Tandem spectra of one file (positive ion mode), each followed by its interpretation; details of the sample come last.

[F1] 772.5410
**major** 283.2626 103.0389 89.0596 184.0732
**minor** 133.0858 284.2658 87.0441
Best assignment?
[M+NH4]+ of C38H74O14; probably CCCCCCCCCCCCCCCC(=O)OCCOCCOCCOCCOCCOCCOCCOCCOCCOCCOCC(=O)O or a near isomer. Retention time: 8.0 min.
Assigned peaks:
- 283.2626 C18H35O2+
- 184.0732 C9H12O4+•
- 103.0389 C4H7O3+
- 89.0596 C4H9O2+
- 87.0441 C4H7O2+
Candidates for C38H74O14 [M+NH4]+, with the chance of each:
- CCCCCCCCCCCCCCCC(=O)OCCOCCOCCOCCOCCOCCOCCOCCOCCOCCOCC(=O)O, p=0.71
- none of these, p=0.29

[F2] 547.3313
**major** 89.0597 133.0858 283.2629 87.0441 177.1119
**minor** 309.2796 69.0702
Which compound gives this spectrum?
[M+H]+ of C24H50O13; probably dodecaethylene glycol, OCCOCCOCCOCCOCCOCCOCCOCCOCCOCCOCCOCCO or a near isomer. Retention time: 8.0 min.
Assigned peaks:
- 283.2629 C18H35O2+
- 177.1119 C8H17O4+
- 89.0597 C4H9O2+
- 87.0441 C4H7O2+
- 69.0702 C5H9+
Candidates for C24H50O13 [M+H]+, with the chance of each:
- dodecaethylene glycol, OCCOCCOCCOCCOCCOCCOCCOCCOCCOCCOCCOCCO, p=0.41
- none of these, p=0.59

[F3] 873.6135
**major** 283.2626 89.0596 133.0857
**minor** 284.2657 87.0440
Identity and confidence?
[M+H]+ of C44H88O16; a weak lead is CCCCCCCCCCCCCCCC(=O)OCCOCCOCCOCCOCCOCCOCCOCCOCCOCCOCCOCCOCCOCCO or something close to it. Retention time: 8.0 min.
Assigned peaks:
- 283.2626 C18H35O2+
- 89.0596 C4H9O2+
- 87.0440 C4H7O2+
Candidates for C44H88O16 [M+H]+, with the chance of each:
- CCCCCCCCCCCCCCCC(=O)OCCOCCOCCOCCOCCOCCOCCOCCOCCOCCOCCOCCOCCOCCO, p=0.63
- none of these, p=0.37

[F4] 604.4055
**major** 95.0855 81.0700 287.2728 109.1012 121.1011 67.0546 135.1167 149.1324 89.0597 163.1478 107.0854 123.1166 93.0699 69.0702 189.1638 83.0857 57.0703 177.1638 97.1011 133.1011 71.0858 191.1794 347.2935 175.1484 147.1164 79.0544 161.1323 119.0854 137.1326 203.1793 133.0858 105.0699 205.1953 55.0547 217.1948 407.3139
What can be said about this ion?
Tentative composition C31H58NO10+. Retention time: 7.8 min.
Assigned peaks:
- 407.3139 C25H43O4+ (C6H15NO6 lost)
- 347.2935 C23H39O2+
- 287.2728 C21H35+
- 217.1948 C16H25+
- 205.1953 C15H25+
- 203.1793 C15H23+
- 191.1794 C14H23+
- 189.1638 C14H21+
- 177.1638 C13H21+
- 175.1484 C13H19+
- 163.1478 C12H19+
- 161.1323 C12H17+
- 149.1324 C11H17+
- 147.1164 C11H15+
- 137.1326 C10H17+
- 135.1167 C10H15+
- 123.1166 C9H15+
- 121.1011 C9H13+
- 119.0854 C9H11+
- 109.1012 C8H13+
- 107.0854 C8H11+
- 105.0699 C8H9+
- 97.1011 C7H13+
- 95.0855 C7H11+
- 93.0699 C7H9+
- 89.0597 C4H9O2+
- 83.0857 C6H11+
- 81.0700 C6H9+
- 79.0544 C6H7+
- 71.0858 C5H11+
- 69.0702 C5H9+
- 67.0546 C5H7+
- 57.0703 C4H9+
- 55.0547 C4H7+

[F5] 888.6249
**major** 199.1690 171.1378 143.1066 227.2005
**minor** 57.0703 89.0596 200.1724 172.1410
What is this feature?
Ion C44H90NO16+, likely [M+NH4]+ of C44H86O16; structure open. Retention time: 8.1 min.
Assigned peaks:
- 227.2005 C14H27O2+
- 199.1690 C12H23O2+
- 171.1378 C10H19O2+
- 143.1066 C8H15O2+
- 89.0596 C4H9O2+
- 57.0703 C4H9+

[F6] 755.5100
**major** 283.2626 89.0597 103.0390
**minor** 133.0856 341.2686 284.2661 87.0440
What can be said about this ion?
[M+H]+ of C38H74O14; a weak lead is CCCCCCCCCCCCCCCC(=O)OCCOCCOCCOCCOCCOCCOCCOCCOCCOCCOCC(=O)O or something close to it. Retention time: 8.1 min.
Assigned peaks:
- 341.2686 C20H37O4+
- 283.2626 C18H35O2+
- 103.0390 C4H7O3+
- 89.0597 C4H9O2+
- 87.0440 C4H7O2+
Candidates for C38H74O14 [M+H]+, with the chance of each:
- CCCCCCCCCCCCCCCC(=O)OCCOCCOCCOCCOCCOCCOCCOCCOCCOCCOCC(=O)O, p=0.53
- none of these, p=0.47

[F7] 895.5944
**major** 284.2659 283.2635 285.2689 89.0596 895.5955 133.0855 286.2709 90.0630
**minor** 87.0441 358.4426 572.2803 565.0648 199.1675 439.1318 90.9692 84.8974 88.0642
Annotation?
Tentative composition C44H88NaO16+. This ion alone may not settle the call. Retention time: 8.0 min.

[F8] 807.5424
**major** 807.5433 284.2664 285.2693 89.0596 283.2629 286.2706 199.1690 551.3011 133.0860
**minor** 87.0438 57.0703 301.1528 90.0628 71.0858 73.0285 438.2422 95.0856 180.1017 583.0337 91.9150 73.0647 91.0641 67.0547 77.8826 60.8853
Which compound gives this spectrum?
The ion is C40H80NaO14+. This ion alone may not settle the call. Retention time: 8.0 min.

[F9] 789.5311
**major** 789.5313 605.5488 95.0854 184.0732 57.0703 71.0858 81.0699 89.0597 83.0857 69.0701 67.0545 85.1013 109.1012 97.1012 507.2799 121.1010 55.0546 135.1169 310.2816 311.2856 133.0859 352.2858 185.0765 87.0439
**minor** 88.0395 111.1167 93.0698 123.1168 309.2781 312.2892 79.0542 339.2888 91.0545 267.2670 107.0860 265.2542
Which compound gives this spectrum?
By mass alone: 135.1169 C10H15+, 123.1168 C9H15+, 121.1010 C9H13+, 111.1167 C8H15+, 109.1012 C8H13+, 107.0860 C8H11+, 97.1012 C7H13+, 95.0854 C7H11+, 93.0698 C7H9+, 91.0545 C7H7+, 89.0597 C4H9O2+, 88.0395 C3H6NO2+, 87.0439 C4H7O2+, 85.1013 C6H13+, 83.0857 C6H11+, 81.0699 C6H9+, 79.0542 C6H7+, 71.0858 C5H11+, 69.0701 C5H9+, 67.0545 C5H7+, 57.0703 C4H9+, 55.0546 C4H7+. Retention time: 8.2 min.

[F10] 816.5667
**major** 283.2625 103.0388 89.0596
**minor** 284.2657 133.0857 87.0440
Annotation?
[M+NH4]+ of C40H78O15; a weak lead is CCCCCCCCCCCCCCCC(=O)OCCOCCOCCOCCOCCOCCOCCOCCOCCOCCOCCOCC(=O)O or something close to it. Retention time: 8.0 min.
Assigned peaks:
- 283.2625 C18H35O2+
- 103.0388 C4H7O3+
- 89.0596 C4H9O2+
- 87.0440 C4H7O2+
Candidates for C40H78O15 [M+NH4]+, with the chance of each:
- CCCCCCCCCCCCCCCC(=O)OCCOCCOCCOCCOCCOCCOCCOCCOCCOCCOCCOCC(=O)O, p=0.65
- none of these, p=0.35

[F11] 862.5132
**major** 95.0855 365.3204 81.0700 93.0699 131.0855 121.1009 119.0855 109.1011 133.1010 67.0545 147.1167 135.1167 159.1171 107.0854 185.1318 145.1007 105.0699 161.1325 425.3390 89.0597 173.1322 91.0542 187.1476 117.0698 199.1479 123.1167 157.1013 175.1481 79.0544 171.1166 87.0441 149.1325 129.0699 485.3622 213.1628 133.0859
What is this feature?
Ion C43H76NO16+, likely [M+NH4]+ of C43H72O16; structure open. Retention time: 7.9 min.
Assigned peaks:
- 485.3622 C31H49O4+
- 365.3204 C27H41+
- 213.1628 C16H21+
- 199.1479 C15H19+
- 187.1476 C14H19+
- 185.1318 C14H17+
- 175.1481 C13H19+
- 173.1322 C13H17+
- 171.1166 C13H15+
- 161.1325 C12H17+
- 159.1171 C12H15+
- 157.1013 C12H13+
- 149.1325 C11H17+
- 147.1167 C11H15+
- 145.1007 C11H13+
- 135.1167 C10H15+
- 131.0855 C10H11+
- 129.0699 C10H9+
- 123.1167 C9H15+
- 121.1009 C9H13+
- 119.0855 C9H11+
- 117.0698 C9H9+
- 109.1011 C8H13+
- 107.0854 C8H11+
- 105.0699 C8H9+
- 95.0855 C7H11+
- 93.0699 C7H9+
- 91.0542 C7H7+
- 89.0597 C4H9O2+
- 87.0441 C4H7O2+
- 81.0700 C6H9+
- 79.0544 C6H7+
- 67.0545 C5H7+

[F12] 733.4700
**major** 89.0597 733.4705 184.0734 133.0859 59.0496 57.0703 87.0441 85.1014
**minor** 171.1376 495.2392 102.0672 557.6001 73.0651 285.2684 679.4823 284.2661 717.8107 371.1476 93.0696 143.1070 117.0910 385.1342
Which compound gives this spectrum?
By mass alone: 171.1376 C10H19O2+, 143.1070 C8H15O2+, 117.0910 C6H13O2+, 93.0696 C7H9+, 89.0597 C4H9O2+, 87.0441 C4H7O2+, 85.1014 C6H13+, 73.0651 C4H9O+, 59.0496 C3H7O+, 57.0703 C4H9+. Retention time: 8.1 min.

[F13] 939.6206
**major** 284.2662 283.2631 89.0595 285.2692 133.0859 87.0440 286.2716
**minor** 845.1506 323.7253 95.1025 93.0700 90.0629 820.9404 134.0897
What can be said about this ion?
The ion is C46H92NaO17+. This ion alone may not settle the call. Retention time: 7.9 min.
Assigned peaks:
- 283.2631 C18H35O2+
- 93.0700 C7H9+
- 89.0595 C4H9O2+
- 87.0440 C4H7O2+

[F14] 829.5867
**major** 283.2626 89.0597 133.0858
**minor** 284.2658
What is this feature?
[M+H]+ of C42H84O15; a weak lead is CCCCCCCCCCCCCCCC(=O)OCCOCCOCCOCCOCCOCCOCCOCCOCCOCCOCCOCCOCCO or something close to it. Retention time: 8.0 min.
Assigned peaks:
- 283.2626 C18H35O2+
- 89.0597 C4H9O2+
Candidates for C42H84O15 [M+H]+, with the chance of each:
- CCCCCCCCCCCCCCCC(=O)OCCOCCOCCOCCOCCOCCOCCOCCOCCOCCOCCOCCOCCO, p=0.66
- none of these, p=0.34

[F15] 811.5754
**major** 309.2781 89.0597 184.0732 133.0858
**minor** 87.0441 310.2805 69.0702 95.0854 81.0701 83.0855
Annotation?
[M+H]+ of C42H82O14; a weak lead is CCCCCCCCC=CCCCCCCCC(=O)OCCOCCOCCOCCOCCOCCOCCOCCOCCOCCOCCOCCO or something close to it. Retention time: 8.2 min.
Assigned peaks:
- 309.2781 C20H37O2+
- 184.0732 C9H12O4+•
- 95.0854 C7H11+
- 89.0597 C4H9O2+
- 87.0441 C4H7O2+
- 83.0855 C6H11+
- 81.0701 C6H9+
- 69.0702 C5H9+
Candidates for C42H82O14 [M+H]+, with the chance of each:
- CCCCCCCCC=CCCCCCCCC(=O)OCCOCCOCCOCCOCCOCCOCCOCCOCCOCCOCCOCCO, p=0.61
- CCCCCCCCC=CCCCCCCCC(=O)C(O)COCCOCCOCCOCCOCCOCCOCCOCCOCCOCCOCCO, p=0.04
- none of these, p=0.35

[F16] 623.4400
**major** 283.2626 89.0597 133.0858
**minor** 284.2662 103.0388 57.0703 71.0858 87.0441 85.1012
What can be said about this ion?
By mass alone: 103.0388 C4H7O3+, 89.0597 C4H9O2+, 87.0441 C4H7O2+, 71.0858 C5H11+, 57.0703 C4H9+. Retention time: 8.1 min.

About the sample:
Source: Homo sapiens
Mass spectrometer: Q Exactive
Preparation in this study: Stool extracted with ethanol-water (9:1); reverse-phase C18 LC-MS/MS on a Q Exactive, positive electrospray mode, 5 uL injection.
Study design: Human stool metabolomics from healthy adults sampled at baseline and during sleep restriction or sleep loss. Samples were collected at two visits, with repeated injections of each sample. Blanks, wash runs and a standard mix serve as controls.
Extract: ethanol-water (9:1)
Method: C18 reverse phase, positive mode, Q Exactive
Treatment: baseline (normal sleep)
Time: visit 1
Material: stool
Study: ONR Primary - Stool
Accession: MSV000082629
